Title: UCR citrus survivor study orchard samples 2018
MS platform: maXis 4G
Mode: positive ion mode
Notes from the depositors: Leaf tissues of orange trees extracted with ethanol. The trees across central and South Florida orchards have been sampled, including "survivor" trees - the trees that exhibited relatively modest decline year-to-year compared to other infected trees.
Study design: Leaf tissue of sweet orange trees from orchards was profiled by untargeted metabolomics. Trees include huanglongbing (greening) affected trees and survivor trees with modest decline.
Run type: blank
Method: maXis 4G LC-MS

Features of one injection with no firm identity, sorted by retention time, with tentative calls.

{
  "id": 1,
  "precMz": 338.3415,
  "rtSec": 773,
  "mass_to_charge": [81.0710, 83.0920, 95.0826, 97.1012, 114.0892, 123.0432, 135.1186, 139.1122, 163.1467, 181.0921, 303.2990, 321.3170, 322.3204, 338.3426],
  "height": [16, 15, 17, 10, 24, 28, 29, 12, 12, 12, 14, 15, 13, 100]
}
Assigned ions: 139.1122 C9H15O+, 97.1012 C7H13+. Best ion formula, uncertain: C22H44NO+.

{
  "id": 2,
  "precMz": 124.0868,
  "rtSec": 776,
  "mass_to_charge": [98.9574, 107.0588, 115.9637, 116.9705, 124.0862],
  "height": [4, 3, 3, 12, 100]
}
Best ion formula, uncertain: C6H10N3+.

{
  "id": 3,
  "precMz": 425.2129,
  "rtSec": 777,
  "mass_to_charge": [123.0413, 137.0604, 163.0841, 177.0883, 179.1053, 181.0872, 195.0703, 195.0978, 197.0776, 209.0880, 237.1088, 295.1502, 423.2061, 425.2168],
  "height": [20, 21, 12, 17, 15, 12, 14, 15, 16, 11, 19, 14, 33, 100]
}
Best ion formula, uncertain: C20H34NaO8+. A better scan would help confirm this.
